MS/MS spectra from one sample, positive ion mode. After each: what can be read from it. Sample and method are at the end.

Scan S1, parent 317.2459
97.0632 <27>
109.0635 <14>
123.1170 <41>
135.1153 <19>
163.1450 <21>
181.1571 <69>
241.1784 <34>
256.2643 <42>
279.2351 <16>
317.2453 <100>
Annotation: The ion is C21H33O2+. tR 5.3 min.

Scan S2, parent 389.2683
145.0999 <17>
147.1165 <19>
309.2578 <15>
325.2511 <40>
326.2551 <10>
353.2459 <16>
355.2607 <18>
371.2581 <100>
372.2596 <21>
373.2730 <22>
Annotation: Tentatively 3,12-Diketocholanic acid, CC(CCC(=O)O)C1CCC2C3CCC4CC(=O)CCC4(C)C3CC(=O)C12C or a related isomer (C24H36O4, [M+H]+). Class: Steroids and steroid derivatives. tR 5.2 min.
Possible structures for C24H36O4 [M+H]+ (probability): 32% 3,12-Diketocholanic acid, CC(CCC(=O)O)C1CCC2C3CCC4CC(=O)CCC4(C)C3CC(=O)C12C; 5% 7,12-Dioxo-5beta-cholan-24-oic acid, CC(CCC(=O)O)C1CCC2C3C(=O)CC4CCCCC4(C)C3CC(=O)C12C; 63% something else
Annotated peaks: 145.0999 C11H13+; 147.1165 C11H15+; 325.2511 C23H33O+; 353.2459 C24H33O2+; 371.2581 C24H35O3+

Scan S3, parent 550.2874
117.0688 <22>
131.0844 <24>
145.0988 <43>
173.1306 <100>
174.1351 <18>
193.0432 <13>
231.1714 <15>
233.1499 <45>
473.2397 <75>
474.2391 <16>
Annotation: Tentative composition C25H44NO12+. This scan alone may not settle the call. tR 5.1 min.

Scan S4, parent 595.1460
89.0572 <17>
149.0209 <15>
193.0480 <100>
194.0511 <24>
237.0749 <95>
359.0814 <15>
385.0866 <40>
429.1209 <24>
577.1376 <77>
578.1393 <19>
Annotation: The ion is C30H27O13+. This scan alone may not settle the call. tR 5.1 min.
Possible structures for C30H26O13 [M+H]+ (probability): 35% O=C(O)c1ccc(C(=O)OCCOC(=O)c2ccc(C(=O)OCCOC(=O)c3ccc(C(=O)OCCO)cc3)cc2)cc1; 3% O=C(O)c1ccc(C(=O)OCCOCCOCCOC(=O)c2ccc(C(=O)OC(=O)c3cccc(C(=O)O)c3)cc2)cc1; 62% something else
Annotated peaks: 193.0480 C10H9O4+; 237.0749 C12H13O5+; 385.0866 C20H17O8+

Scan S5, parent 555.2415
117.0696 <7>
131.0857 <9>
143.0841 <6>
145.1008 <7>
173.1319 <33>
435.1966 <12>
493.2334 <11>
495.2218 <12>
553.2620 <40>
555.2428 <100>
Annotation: Mass differences fit C2H4O2 to 495.2218. Low-mass fragments fit 173.1319 C13H17+, 145.1008 C11H13+, 143.0841 C11H11+, 131.0857 C10H11+, 117.0696 C9H9+. tR 5.1 min.

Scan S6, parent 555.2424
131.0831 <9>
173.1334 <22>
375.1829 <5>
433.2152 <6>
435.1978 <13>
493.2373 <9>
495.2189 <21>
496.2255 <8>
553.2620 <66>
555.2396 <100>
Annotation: Tentative composition C25H40NaO12+. This ion alone may not settle the call. tR 5.2 min.

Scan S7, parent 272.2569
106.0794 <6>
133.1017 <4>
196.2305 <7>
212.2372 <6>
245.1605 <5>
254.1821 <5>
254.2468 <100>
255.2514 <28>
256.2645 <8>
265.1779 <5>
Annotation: Mass differences fit H2O to 254.2468. Candidate ion formulas, none certain: C16H34NO2+ 0.71. The first would be C16H33NO2 as [M+H]+. Under C16H34NO2+: fragments: 254.2468 C16H32NO+, 212.2372 C14H30N+. tR 5.0 min.

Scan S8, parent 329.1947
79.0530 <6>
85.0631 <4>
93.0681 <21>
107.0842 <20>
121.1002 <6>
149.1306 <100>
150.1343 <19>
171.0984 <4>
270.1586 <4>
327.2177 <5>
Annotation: Ion C17H29O6+, likely [M+H]+ of C17H28O6; structure open. This scan alone may not settle the call. tR 5.3 min.
Annotated peaks: 79.0530 C6H7+; 107.0842 C8H11+; 121.1002 C9H13+; 149.1306 C11H17+

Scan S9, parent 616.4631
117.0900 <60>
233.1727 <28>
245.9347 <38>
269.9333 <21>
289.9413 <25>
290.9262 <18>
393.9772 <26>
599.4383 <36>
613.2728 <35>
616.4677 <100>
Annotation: Mass differences fit NH3 to 599.4383. tR 5.1 min.

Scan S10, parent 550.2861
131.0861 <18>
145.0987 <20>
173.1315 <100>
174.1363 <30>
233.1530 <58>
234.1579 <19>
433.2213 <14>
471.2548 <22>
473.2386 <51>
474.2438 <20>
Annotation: Tentative composition C25H44NO12+. This scan alone may not settle the call. tR 5.2 min.
Annotated peaks: 173.1315 C13H17+; 233.1530 C15H21O2+; 433.2213 C24H33O7+; 471.2548 C24H39O9+

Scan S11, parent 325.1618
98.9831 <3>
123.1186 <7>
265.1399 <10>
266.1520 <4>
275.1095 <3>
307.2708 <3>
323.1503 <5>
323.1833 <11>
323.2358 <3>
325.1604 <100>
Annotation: Tentative composition C15H26NaO6+. This scan alone may not settle the call. tR 5.0 min.

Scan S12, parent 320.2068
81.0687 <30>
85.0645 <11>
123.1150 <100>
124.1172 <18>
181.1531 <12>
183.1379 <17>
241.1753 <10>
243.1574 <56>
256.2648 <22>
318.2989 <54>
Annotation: Ion C15H30NO6+, likely [M+NH4]+ of C15H26O6; structure open. This scan alone may not settle the call. tR 5.0 min.
Annotated peaks: 81.0687 C6H9+; 85.0645 C5H9O+; 123.1150 C9H15+; 183.1379 C11H19O2+; 243.1574 C13H23O4+

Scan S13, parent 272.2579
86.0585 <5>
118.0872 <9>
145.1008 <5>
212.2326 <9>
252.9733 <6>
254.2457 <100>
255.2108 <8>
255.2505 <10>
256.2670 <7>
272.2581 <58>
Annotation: The ion is C16H34NO2+. This scan alone may not settle the call. tR 5.0 min.
Annotated peaks: 86.0585 C4H8NO+; 254.2457 C16H32NO+; 272.2581 C16H34NO2+ precursor

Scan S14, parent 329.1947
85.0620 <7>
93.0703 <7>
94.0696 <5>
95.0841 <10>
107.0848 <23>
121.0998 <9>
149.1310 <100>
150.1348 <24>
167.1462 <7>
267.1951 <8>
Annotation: Ion C17H29O6+, likely [M+H]+ of C17H28O6; structure open. Class: Carboxylic acids and derivatives. tR 5.3 min.
Annotated peaks: 93.0703 C7H9+; 95.0841 C7H11+; 107.0848 C8H11+; 121.0998 C9H13+; 149.1310 C11H17+; 267.1951 C16H27O3+

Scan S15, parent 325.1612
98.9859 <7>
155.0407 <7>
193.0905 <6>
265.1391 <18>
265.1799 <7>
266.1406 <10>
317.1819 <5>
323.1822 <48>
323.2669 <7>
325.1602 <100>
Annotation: Tentative composition C15H26NaO6+. This scan alone may not settle the call. tR 5.0 min.

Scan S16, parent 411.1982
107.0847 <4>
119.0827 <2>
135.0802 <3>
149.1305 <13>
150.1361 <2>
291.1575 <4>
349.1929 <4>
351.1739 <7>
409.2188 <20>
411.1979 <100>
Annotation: Ion C19H32NaO8+, likely [M+Na]+ of C19H32O8; structure open. Class: Carboxylic acids and derivatives. tR 5.3 min.
Annotated peaks: 107.0847 C8H11+; 135.0802 C9H11O+; 149.1305 C11H17+; 291.1575 C17H23O4+; 351.1739 C17H28NaO6+; 411.1979 C19H32NaO8+ precursor

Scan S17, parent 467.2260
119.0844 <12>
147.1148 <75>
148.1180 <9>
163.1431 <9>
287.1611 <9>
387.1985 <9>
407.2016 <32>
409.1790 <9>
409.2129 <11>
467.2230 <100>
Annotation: Tentative composition C22H36NaO9+. This scan alone may not settle the call. tR 5.0 min.
Annotated peaks: 119.0844 C9H11+; 147.1148 C11H15+; 287.1611 C16H24NaO3+; 407.2016 C20H32NaO7+; 409.1790 C19H30NaO8+; 467.2230 C22H36NaO9+ precursor

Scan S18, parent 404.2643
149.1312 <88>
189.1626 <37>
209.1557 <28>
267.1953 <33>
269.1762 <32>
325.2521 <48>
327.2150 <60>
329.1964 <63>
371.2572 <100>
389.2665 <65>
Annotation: The ion is C20H38NO7+. tR 5.2 min.

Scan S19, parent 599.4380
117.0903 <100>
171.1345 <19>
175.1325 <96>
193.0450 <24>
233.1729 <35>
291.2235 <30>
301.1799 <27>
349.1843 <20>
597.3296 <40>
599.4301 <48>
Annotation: Tentatively PPG (10), CC(O)COC(C)COC(C)COC(C)COC(C)COC(C)COC(C)COC(C)COC(C)COC(C)CO or a related isomer (C30H62O11, [M+H]+). This scan alone may not settle the call. tR 5.1 min.
Possible structures for C30H62O11 [M+H]+ (probability): 42% PPG (10), CC(O)COC(C)COC(C)COC(C)COC(C)COC(C)COC(C)COC(C)COC(C)COC(C)CO; 15% CC(O)COC(C)COC(C)COC(C)COC(C)COCC(C)OCC(C)OCC(C)OCC(C)OCC(C)O; 43% something else
Annotated peaks: 117.0903 C6H13O2+; 175.1325 C9H19O3+; 233.1729 C12H25O4+; 301.1799 C19H25O3+; 599.4301 C30H63O11+ precursor

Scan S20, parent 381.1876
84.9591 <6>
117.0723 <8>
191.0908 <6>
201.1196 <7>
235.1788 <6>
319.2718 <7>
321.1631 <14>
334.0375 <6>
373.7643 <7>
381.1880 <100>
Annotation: Tentative composition C18H30NaO7+. This scan alone may not settle the call. tR 5.1 min.

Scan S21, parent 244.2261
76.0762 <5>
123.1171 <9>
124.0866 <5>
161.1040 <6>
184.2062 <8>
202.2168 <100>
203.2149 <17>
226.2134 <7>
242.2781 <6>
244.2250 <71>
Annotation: The ion is C14H30NO2+. This scan alone may not settle the call. tR 5.3 min.

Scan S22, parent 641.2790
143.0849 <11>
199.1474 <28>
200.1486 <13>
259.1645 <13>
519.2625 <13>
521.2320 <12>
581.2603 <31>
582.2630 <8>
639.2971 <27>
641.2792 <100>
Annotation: Low-mass fragments fit 143.0849 C11H11+. tR 5.3 min.

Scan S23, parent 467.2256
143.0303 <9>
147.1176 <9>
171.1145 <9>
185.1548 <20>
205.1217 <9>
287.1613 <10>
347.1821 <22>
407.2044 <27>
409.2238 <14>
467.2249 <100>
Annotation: Tentative composition C25H39O4S2+. tR 5.3 min.

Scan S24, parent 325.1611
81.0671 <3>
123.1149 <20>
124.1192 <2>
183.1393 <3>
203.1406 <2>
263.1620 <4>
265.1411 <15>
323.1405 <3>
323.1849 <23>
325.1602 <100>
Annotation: Tentative composition C15H26NaO6+. This scan alone may not settle the call. tR 5.1 min.
Annotated peaks: 123.1149 C9H15+; 265.1411 C15H21O4+; 325.1602 C15H26NaO6+ precursor

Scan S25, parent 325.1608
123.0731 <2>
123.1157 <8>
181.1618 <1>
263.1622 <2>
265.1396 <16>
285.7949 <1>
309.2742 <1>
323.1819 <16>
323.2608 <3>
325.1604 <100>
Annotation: Tentative composition C15H26NaO6+. tR 5.0 min.
Annotated peaks: 123.1157 C9H15+; 265.1396 C13H22NaO4+; 325.1604 C15H26NaO6+ precursor

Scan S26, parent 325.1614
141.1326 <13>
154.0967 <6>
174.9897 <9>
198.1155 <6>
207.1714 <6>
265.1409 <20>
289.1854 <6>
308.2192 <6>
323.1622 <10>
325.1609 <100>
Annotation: Tentative composition C15H26NaO6+. This scan alone may not settle the call. tR 5.0 min.

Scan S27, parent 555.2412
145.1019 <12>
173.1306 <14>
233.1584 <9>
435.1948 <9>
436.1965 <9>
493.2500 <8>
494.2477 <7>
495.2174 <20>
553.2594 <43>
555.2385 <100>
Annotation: Tentative composition C25H40NaO12+. This scan alone may not settle the call. tR 5.1 min.

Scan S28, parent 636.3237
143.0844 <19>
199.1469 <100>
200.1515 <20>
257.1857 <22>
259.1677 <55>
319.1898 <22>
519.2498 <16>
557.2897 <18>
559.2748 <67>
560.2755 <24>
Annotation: Low-mass fragments fit 143.0844 C11H11+. tR 5.3 min.

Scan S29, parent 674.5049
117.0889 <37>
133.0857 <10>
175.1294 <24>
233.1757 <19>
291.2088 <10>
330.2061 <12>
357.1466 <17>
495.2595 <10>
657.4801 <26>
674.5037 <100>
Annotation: Tentative composition C33H72NO12+. This scan alone may not settle the call. tR 5.3 min.

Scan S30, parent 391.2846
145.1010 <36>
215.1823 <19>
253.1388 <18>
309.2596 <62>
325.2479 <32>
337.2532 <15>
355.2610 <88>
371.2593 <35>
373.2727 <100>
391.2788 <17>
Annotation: The ion is C24H39O4+. This scan alone may not settle the call. tR 5.1 min.

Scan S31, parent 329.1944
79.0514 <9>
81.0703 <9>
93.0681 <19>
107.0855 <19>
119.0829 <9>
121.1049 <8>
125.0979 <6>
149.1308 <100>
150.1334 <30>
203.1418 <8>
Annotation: Ion C17H29O6+, likely [M+H]+ of C17H28O6; structure open. This scan alone may not settle the call. tR 5.3 min.
Annotated peaks: 81.0703 C6H9+; 107.0855 C8H11+; 149.1308 C11H17+; 203.1418 C14H19O+

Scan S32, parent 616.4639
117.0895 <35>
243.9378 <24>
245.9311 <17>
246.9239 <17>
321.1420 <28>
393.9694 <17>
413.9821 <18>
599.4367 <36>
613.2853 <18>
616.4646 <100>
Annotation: Mass differences fit NH3 to 599.4367. Candidate ion formulas, none certain: C36H62N3O5+ 0.22. tR 5.1 min.

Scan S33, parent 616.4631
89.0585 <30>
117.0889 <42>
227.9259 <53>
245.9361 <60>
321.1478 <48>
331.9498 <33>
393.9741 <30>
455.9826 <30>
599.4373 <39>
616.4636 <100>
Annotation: Tentative composition C30H66NO11+. This scan alone may not settle the call. Some main peaks are unassigned, so the spectrum may be mixed. tR 5.0 min.

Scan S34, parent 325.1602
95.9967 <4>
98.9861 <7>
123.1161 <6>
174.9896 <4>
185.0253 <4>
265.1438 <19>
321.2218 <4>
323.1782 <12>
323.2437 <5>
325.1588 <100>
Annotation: Tentative composition C15H26NaO6+. This scan alone may not settle the call. tR 5.0 min.

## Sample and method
Organism or sample type: Homo sapiens
Acquired on: maXis
Preparation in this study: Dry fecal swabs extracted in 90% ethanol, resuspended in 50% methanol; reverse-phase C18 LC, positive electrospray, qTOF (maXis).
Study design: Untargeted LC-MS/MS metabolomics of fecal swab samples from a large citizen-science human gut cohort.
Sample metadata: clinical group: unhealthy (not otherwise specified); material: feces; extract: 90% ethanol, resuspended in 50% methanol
Title: AmericanGut3K dataset
